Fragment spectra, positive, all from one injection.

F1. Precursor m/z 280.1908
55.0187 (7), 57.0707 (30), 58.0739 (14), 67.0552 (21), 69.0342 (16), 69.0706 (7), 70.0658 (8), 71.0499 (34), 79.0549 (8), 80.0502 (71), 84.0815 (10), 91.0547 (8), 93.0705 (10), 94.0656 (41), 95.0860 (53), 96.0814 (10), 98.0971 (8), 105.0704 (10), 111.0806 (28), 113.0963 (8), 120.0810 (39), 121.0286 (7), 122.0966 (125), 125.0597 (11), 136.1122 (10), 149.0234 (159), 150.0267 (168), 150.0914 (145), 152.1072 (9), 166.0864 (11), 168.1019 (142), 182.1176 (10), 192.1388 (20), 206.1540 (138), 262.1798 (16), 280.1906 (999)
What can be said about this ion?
Best ion formula, uncertain: C16H26NO3+. This spectrum alone may not be enough to confirm it. Confidence 0.68. Energy setting: 27.5.
Assigned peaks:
  280.1906 precursor
  262.1798 C16H24NO2+ (H2O lost)
  206.1540 C13H20NO+ (C3H6O2 lost)
  192.1388 C12H18NO+ (C4H8O2 lost)
  182.1176 C10H16NO2+ (C6H10O lost)
  168.1019 C9H14NO2+ (C7H12O lost)
  166.0864 C9H12NO2+ (C7H14O lost)
  152.1072 C9H14NO+ (C7H12O2 lost)
  150.0914 C9H12NO+ (C7H14O2 lost)
  149.0234 C8H5O3+ (C8H21N lost)
  136.1122 C9H14N+ (C7H12O3 lost)
  125.0597 C7H9O2+ (C9H17NO lost)
  122.0966 C8H12N+ (C8H14O3 lost)
  121.0286 C7H5O2+ (C9H21NO lost)
  120.0810 C8H10N+ (C8H16O3 lost)
  113.0963 C7H13O+ (C9H13NO2 lost)
  111.0806 C7H11O+ (C9H15NO2 lost)
  105.0704 C8H9+ (C8H17NO3 lost)
  98.0971 C6H12N+ (C10H14O3 lost)
  96.0814 C6H10N+ (C10H16O3 lost)
  95.0860 C7H11+ (C9H15NO3 lost)
  94.0656 C6H8N+ (C10H18O3 lost)
  93.0705 C7H9+ (C9H17NO3 lost)
  91.0547 C7H7+ (C9H19NO3 lost)
  84.0815 C5H10N+ (C11H16O3 lost)
  80.0502 C5H6N+
  79.0549 C6H7+
  71.0499 C4H7O+
  70.0658 C4H8N+
  69.0706 C5H9+
  69.0342 C4H5O+
  67.0552 C5H7+
  57.0707 C4H9+
  55.0187 C3H3O+

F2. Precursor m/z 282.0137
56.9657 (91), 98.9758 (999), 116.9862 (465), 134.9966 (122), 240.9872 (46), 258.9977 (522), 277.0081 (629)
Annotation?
Likely calcium adduct ion: CaC6H12NO9+. Confidence 0.74. Energy setting: 27.5.

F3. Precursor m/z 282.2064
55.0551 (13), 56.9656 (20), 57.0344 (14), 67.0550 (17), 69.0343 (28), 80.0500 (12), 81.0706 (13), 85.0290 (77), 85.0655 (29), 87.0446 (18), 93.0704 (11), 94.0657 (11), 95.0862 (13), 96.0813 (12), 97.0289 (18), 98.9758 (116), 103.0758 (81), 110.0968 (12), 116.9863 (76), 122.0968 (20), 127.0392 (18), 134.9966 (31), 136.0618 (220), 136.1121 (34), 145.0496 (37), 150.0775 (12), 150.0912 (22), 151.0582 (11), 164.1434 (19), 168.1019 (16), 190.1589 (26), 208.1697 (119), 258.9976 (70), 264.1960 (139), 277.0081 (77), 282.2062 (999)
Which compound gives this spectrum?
Best ion formula, uncertain: C16H28NO3+. Energy setting: 27.5.

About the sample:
Species named by the depositors: Stemona japonica
Acquired on: Q Exactive
Project: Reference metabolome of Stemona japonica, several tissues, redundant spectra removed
